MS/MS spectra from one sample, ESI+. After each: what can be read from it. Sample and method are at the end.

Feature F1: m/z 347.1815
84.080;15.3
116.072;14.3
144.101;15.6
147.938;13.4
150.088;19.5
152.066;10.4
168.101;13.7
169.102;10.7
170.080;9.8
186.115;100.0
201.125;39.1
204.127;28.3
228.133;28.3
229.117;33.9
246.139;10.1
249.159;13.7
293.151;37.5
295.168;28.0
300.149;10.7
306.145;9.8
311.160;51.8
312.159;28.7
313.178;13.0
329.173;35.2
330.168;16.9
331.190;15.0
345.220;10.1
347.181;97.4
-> Best ion formula, uncertain: C15H27N2O7+. The call may need more than this one scan. RT = 52 s

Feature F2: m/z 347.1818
86.097;7.0 <C5H12N+>
116.075;8.0
120.063;7.4
130.089;8.9
150.090;31.3 <C9H12NO+>
152.108;7.0
156.105;12.2
158.081;9.9 <C7H12NO3+>
168.096;15.5
184.100;9.9
186.113;100.0 <C9H16NO3+>
187.114;6.8
191.045;6.8
204.122;26.4 <C9H18NO4+>
213.160;8.9 <C11H21N2O2+>
217.156;8.7
229.120;42.3
293.153;25.4
295.162;30.7
311.160;52.6 <C15H23N2O5+>
312.149;7.0
313.142;7.8
313.188;12.2
327.665;8.0
329.170;8.5 <C15H25N2O6+>
331.181;10.1
345.212;12.0
347.183;47.8 <C15H27N2O7+ (precursor)>
-> Best ion formula, uncertain: C15H27N2O7+. The call may need more than this one scan. RT = 53 s

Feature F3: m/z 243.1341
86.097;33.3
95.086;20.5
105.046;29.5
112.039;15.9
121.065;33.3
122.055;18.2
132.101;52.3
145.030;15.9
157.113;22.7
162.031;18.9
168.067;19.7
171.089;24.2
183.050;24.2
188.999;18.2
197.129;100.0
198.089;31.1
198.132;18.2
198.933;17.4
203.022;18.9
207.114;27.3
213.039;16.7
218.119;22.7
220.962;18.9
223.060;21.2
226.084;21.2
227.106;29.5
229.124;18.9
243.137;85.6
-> Best ion formula, uncertain: C11H19N2O4+. This scan alone may not settle the call. RT = 54 s

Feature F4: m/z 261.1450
84.042;36.5
84.082;4.8
86.095;22.9 <C5H12N+>
95.057;4.7
100.969;3.7
101.880;7.2
102.055;13.2 <C4H8NO2+>
129.062;11.6
130.051;9.9
132.100;18.0
137.025;3.6
143.118;5.8 <C7H15N2O+>
144.036;3.8
148.097;3.6
161.035;6.2
165.057;3.6
166.090;6.1
177.070;5.3
197.128;64.1 <C10H17N2O2+>
198.129;18.2
215.125;4.5
215.145;3.7
215.979;5.1
225.124;6.2
242.153;17.6
243.133;100.0 <C11H19N2O4+>
244.134;13.5
261.145;18.3 <C11H21N2O5+ (precursor)>
-> Likely formula C11H20N2O5 ([M+H]+, ion C11H21N2O5+). This scan alone may not settle the call. RT = 54 s.
Possible structures for C11H20N2O5 [M+H]+ (probability): 29% gamma-Glutamylleucine, CC(C)CC(NC(=O)CCC(N)C(=O)O)C(=O)O; 6% Glu-Leu, CC(C)CC(NC(=O)C(N)CCC(=O)O)C(=O)O; 3% gamma-Glu-Ile, CCC(C)C(NC(=O)CCC(N)C(=O)O)C(=O)O; 62% none of these

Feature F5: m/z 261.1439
84.042;7.9
85.050;4.0
86.095;16.1
87.099;3.5
88.042;7.2
100.991;3.3
102.056;6.8
128.105;3.6
129.065;5.1 <C5H9N2O2+>
132.103;18.8
145.072;5.6
148.074;2.9
168.123;2.9
171.046;4.4
171.109;3.6
196.121;5.1
197.093;9.0
197.129;48.6
198.134;7.4
202.954;2.7
214.138;7.9
216.128;3.6
232.161;3.1
233.045;3.0
242.145;6.4
243.134;100.0 <C11H19N2O4+>
244.138;9.3
261.144;16.2 <C11H21N2O5+ (precursor)>
-> Likely formula C11H20N2O5 ([M+H]+, ion C11H21N2O5+). This scan alone may not settle the call. RT = 55 s.
Possible structures for C11H20N2O5 [M+H]+ (probability): 29% gamma-Glutamylleucine, CC(C)CC(NC(=O)CCC(N)C(=O)O)C(=O)O; 6% Glu-Leu, CC(C)CC(NC(=O)C(N)CCC(=O)O)C(=O)O; 3% gamma-Glu-Ile, CCC(C)C(NC(=O)CCC(N)C(=O)O)C(=O)O; 62% none of these

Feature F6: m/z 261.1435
84.043;17.3 <C4H6NO+>
84.080;5.4 <C5H10N+>
86.095;11.4 <C5H12N+>
86.970;3.3
102.054;4.9
120.082;3.6
129.066;7.2 <C5H9N2O2+>
132.099;34.2
136.081;3.5
143.112;7.7
145.072;6.0
152.107;3.2
171.112;9.3 <C8H15N2O2+>
197.095;6.1
197.129;54.2
198.136;6.0
214.142;5.7
215.089;3.7
215.137;6.8
216.123;5.4 <C10H18NO4+>
217.119;3.8
225.123;6.7 <C11H17N2O3+>
242.142;6.4
243.133;100.0 <C11H19N2O4+>
243.183;3.5
244.044;3.2
244.141;14.3
247.023;4.6
-> Likely formula C11H20N2O5 ([M+H]+, ion C11H21N2O5+). This scan alone may not settle the call. RT = 56 s.
Possible structures for C11H20N2O5 [M+H]+ (probability): 29% gamma-Glutamylleucine, CC(C)CC(NC(=O)CCC(N)C(=O)O)C(=O)O; 6% Glu-Leu, CC(C)CC(NC(=O)C(N)CCC(=O)O)C(=O)O; 3% gamma-Glu-Ile, CCC(C)C(NC(=O)CCC(N)C(=O)O)C(=O)O; 62% none of these

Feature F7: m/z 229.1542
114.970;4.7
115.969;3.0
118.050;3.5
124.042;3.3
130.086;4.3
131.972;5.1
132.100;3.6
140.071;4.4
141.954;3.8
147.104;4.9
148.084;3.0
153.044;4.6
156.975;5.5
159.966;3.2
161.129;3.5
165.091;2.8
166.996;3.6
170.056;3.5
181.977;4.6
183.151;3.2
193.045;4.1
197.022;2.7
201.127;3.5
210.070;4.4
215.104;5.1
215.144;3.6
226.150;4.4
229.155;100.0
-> Best ion formula, uncertain: C11H21N2O3+. This scan alone may not settle the call. RT = 58 s

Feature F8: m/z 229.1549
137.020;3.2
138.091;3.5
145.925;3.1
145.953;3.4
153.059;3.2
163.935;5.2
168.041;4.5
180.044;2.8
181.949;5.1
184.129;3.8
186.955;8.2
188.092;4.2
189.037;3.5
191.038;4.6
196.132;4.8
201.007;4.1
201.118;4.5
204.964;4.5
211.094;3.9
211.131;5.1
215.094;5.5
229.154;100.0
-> Best ion formula, uncertain: C11H21N2O3+. This scan alone may not settle the call. RT = 59 s

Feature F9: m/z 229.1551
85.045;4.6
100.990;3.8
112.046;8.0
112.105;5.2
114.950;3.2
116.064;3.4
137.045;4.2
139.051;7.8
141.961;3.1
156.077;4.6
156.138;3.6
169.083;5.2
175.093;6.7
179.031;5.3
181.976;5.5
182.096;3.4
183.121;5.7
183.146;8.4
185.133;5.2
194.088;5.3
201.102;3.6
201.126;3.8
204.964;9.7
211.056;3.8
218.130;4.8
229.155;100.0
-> Best ion formula, uncertain: C11H21N2O3+. This scan alone may not settle the call. RT = 60 s

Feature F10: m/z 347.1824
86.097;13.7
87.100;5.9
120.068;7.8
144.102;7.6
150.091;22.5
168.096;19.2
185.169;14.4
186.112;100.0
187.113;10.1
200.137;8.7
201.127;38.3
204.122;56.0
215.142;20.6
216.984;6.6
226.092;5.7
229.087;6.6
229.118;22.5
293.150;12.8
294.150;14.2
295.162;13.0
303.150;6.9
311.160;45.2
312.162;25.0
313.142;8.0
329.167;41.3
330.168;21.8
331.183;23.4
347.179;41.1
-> Neutral losses: 2 H2O to 311.160, 3 H2O to 293.150. Low-mass fragments fit 150.091 C9H12NO+, 144.102 C7H14NO2+, 86.097 C5H12N+. RT = 60 s

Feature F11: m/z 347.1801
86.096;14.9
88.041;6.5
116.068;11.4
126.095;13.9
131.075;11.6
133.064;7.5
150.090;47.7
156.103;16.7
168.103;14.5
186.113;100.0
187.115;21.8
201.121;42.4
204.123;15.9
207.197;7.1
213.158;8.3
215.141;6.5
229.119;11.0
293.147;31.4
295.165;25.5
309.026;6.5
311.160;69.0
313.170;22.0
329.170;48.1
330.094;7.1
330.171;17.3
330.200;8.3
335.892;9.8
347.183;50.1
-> Neutral losses: 3 H2O to 293.147, C6H10O4 to 201.121. Low-mass fragments fit 86.096 C5H12N+. RT = 61 s

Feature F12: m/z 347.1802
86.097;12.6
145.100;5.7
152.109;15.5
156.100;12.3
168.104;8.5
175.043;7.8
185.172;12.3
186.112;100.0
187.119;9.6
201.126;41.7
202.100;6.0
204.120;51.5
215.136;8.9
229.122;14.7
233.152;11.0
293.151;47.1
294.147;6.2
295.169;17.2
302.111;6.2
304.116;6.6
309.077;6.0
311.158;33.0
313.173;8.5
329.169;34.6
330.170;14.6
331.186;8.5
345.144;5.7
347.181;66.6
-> Neutral losses: H2O to 329.169, 2 H2O to 311.158. Low-mass fragments fit 145.100 C11H13+, 86.097 C5H12N+. RT = 62 s

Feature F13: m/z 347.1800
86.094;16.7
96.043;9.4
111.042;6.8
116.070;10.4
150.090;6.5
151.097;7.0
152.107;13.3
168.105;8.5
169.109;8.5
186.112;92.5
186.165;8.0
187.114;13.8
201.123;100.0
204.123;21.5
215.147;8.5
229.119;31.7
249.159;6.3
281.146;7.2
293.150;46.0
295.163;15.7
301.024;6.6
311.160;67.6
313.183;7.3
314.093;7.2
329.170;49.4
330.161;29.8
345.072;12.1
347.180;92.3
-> Candidate ion formulas, none certain: C15H27N2O7+ (score 0.60, explains 54%). If right, neutral C15H26N2O7, [M+H]+. If C15H27N2O7+: fragments: 329.170 C15H25N2O6+, 311.160 C15H23N2O5+, 293.150 C15H21N2O4+, 249.159 C14H21N2O2+, 204.123 C9H18NO4+, 201.123 C9H17N2O3+, 186.112 C9H16NO3+, 152.107 C9H14NO+, 150.090 C9H12NO+, 116.070 C5H10NO2+, 96.043 C5H6NO+. RT = 63 s

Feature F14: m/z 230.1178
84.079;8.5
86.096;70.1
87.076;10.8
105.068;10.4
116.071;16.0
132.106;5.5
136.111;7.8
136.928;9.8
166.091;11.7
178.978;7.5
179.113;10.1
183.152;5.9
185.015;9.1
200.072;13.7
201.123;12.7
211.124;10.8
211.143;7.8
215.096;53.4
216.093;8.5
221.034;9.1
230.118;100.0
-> Best ion formula, uncertain: C14H16NO2+. This scan alone may not settle the call. RT = 67 s

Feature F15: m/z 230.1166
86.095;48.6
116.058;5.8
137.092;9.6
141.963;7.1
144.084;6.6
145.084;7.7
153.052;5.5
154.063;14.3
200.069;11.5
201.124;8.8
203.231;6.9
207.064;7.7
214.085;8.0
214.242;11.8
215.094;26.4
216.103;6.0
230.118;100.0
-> Best ion formula, uncertain: C14H16NO2+. This scan alone may not settle the call. RT = 68 s

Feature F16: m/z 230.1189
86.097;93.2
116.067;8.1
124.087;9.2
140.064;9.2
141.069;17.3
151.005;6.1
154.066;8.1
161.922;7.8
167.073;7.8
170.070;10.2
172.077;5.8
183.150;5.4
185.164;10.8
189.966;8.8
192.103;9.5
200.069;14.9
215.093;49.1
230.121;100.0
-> Low-mass fragments fit 141.069 C11H9+. RT = 70 s

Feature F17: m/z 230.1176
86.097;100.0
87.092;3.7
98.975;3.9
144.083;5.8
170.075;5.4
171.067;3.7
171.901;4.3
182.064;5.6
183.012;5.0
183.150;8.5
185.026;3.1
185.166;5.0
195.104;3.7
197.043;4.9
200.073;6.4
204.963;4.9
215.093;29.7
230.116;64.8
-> Best ion formula, uncertain: C14H16NO2+. This scan alone may not settle the call. RT = 71 s

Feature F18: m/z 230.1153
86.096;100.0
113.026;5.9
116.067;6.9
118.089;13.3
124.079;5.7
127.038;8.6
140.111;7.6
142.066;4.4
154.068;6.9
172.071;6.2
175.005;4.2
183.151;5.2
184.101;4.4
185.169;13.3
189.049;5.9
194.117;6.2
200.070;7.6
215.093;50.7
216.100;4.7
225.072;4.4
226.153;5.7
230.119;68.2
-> Low-mass fragments fit 86.096 C5H12N+. Commonly read as 86.096 (leucine or isoleucine immonium), though other structures fit. RT = 72 s

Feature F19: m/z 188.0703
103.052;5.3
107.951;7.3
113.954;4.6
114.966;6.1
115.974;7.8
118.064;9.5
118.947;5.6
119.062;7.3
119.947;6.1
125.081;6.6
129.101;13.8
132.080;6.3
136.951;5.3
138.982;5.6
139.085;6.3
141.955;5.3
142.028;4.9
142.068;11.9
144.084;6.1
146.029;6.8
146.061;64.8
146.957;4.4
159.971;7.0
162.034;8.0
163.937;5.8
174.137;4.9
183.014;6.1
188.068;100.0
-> Low-mass fragments fit 132.080 C9H10N+, 118.064 C8H8N+. RT = 79 s

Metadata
Species: Homo sapiens
MS platform: maXis
Study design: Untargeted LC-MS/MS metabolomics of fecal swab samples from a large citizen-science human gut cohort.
Material: feces
Clinical group: healthy
Extract: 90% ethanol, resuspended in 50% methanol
Dataset: AmericanGut3K dataset
